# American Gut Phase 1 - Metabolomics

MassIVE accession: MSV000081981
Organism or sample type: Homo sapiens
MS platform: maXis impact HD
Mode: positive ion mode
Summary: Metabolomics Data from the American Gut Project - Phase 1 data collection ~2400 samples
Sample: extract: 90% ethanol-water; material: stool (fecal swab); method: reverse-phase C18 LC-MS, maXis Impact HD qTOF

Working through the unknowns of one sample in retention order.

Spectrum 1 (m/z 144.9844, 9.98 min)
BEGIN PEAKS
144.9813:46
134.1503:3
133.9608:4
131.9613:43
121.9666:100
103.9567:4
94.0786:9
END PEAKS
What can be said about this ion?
Likely inorganic or metal-containing ion. A better scan would help confirm this. (p = 0.77)

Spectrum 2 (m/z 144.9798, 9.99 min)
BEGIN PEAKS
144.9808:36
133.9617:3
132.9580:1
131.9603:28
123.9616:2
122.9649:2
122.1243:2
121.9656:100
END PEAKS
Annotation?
Likely inorganic or metal-containing ion. (p = 0.80)

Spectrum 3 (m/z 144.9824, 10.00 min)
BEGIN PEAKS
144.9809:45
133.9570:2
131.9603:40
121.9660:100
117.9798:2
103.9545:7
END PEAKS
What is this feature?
Likely inorganic or metal-containing ion. (p = 0.80)

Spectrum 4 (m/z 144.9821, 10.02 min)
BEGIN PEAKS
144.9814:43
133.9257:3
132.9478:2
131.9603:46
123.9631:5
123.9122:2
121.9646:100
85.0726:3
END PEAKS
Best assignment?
Likely inorganic or metal-containing ion. (p = 0.80)

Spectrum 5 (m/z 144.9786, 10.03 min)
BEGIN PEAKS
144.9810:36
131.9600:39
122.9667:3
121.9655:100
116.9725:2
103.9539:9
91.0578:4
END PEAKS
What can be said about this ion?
Likely inorganic or metal-containing ion. A better scan would help confirm this. (p = 0.78)

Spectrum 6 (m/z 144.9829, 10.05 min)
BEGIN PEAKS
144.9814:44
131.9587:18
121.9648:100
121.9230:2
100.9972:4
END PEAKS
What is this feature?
Ion formula probably C5H2N2NaS+. Much of the strong signal is not assigned to this ion.

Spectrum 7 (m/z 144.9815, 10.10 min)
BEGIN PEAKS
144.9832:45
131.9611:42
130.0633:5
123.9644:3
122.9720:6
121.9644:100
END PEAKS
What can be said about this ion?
Likely inorganic or metal-containing ion. (p = 0.80)

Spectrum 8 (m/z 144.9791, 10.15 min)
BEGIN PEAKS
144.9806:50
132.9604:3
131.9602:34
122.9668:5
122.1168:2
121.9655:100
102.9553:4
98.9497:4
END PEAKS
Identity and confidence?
Likely inorganic or metal-containing ion. A better scan would help confirm this. (p = 0.75)

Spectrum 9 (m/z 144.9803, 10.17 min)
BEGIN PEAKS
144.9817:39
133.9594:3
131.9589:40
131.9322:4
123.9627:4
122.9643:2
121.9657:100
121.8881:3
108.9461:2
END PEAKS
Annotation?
Likely inorganic or metal-containing ion. (p = 0.80)

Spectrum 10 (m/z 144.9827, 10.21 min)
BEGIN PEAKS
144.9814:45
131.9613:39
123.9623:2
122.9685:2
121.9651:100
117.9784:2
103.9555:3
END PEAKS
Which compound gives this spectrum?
Likely inorganic or metal-containing ion. (p = 0.80)

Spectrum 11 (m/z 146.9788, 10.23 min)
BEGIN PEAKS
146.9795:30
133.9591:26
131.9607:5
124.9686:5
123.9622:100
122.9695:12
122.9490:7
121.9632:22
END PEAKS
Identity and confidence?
Likely inorganic or metal-containing ion. (p = 0.80)

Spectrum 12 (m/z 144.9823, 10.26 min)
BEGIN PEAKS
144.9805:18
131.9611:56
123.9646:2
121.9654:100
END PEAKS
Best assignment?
Likely inorganic or metal-containing ion. (p = 0.80)

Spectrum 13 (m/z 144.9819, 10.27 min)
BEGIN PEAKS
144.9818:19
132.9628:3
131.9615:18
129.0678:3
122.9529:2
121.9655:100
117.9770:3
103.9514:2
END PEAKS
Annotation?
Likely inorganic or metal-containing ion. (p = 0.80)

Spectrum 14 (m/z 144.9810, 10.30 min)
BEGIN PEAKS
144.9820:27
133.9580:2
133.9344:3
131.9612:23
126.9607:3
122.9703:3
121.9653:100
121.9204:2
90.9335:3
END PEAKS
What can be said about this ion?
Likely inorganic or metal-containing ion. (p = 0.80)

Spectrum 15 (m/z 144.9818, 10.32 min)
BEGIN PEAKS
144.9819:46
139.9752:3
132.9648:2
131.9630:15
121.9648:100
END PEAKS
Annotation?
Likely inorganic or metal-containing ion. (p = 0.65)

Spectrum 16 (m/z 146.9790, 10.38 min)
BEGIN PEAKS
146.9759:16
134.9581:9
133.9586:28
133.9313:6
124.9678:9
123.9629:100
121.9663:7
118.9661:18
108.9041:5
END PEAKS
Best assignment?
Likely inorganic or metal-containing ion. A better scan would help confirm this. (p = 0.78)

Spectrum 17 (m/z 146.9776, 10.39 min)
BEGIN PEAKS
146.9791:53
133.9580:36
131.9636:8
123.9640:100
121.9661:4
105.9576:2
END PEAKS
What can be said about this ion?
Likely inorganic or metal-containing ion. (p = 0.80)

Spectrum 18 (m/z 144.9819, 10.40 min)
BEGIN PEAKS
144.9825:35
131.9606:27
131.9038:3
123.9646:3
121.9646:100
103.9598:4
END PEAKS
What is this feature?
Likely inorganic or metal-containing ion. (p = 0.80)

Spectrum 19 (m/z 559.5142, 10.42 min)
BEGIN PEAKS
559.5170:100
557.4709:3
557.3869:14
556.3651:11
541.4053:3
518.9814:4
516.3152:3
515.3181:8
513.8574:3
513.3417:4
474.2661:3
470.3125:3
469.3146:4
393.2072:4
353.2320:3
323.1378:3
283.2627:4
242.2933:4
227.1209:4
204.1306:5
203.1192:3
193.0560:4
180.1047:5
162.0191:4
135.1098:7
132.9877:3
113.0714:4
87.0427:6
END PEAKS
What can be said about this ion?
Ion formula probably C34H68N2NaO2+. Another ion of the same compound would help confirm this.
